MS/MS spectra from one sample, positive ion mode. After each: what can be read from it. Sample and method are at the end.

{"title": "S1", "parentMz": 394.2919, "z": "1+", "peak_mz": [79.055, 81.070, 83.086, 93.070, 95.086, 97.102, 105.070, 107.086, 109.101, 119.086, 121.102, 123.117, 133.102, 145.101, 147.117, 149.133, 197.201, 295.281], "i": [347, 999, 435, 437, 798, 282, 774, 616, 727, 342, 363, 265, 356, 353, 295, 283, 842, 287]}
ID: Small ions: 149.133 C11H17+, 147.117 C11H15+, 145.101 C11H13+, 133.102 C10H13+, 123.117 C9H15+, 121.102 C9H13+, 119.086 C9H11+, 109.101 C8H13+, 107.086 C8H11+, 105.070 C8H9+, 97.102 C7H13+, 95.086 C7H11+, 93.070 C7H9+, 83.086 C6H11+, 81.070 C6H9+, 79.055 C6H7+. Formula: undetermined. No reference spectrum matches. Observed at 12.2 min.

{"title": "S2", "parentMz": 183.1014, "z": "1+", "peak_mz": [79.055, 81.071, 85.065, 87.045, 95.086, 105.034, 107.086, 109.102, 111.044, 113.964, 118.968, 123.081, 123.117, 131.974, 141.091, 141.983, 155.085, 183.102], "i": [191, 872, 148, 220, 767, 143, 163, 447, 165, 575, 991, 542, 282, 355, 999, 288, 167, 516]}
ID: Ion C10H15O3+, likely [M+H]+ of C10H14O3; structure open. (p = 0.86). Observed at 12.2 min.
Peak formulas, by exact mass: 79.055: C6H7+; 81.071: C6H9+; 85.065: C5H9O+ (C5H6O2 lost); 87.045: C4H7O2+ (C6H8O lost); 95.086: C7H11+ (C3H4O3 lost); 105.034: C7H5O+ (C3H10O2 lost); 107.086: C8H11+ (C2H4O3 lost); 109.102: C8H13+ (C2H2O3 lost); 111.044: C6H7O2+ (C4H8O lost); 123.081: C8H11O+ (C2H4O2 lost); 141.091: C8H13O2+ (C2H2O lost); 183.102: C10H15O3+ precursor

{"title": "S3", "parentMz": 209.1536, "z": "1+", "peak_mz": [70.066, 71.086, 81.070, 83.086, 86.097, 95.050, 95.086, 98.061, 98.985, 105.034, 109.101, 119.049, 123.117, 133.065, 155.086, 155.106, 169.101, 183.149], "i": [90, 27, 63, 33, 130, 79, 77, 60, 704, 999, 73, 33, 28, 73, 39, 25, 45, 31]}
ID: Small ions: 109.101 C8H13+, 95.086 C7H11+, 95.050 C6H7O+, 86.097 C5H12N+, 81.070 C6H9+. Formula: undetermined. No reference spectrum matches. Observed at 12.2 min.

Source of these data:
Organisms in the study include: Fungi, Bacteria, Eukaryota
Preparation in this study: Sediment extracts analysed by UHPLC coupled to Q Exactive Orbitrap mass spectrometer.
Material: ocean sediment
Method: UHPLC Q Exactive Orbitrap
Data set: Ocean Sediments
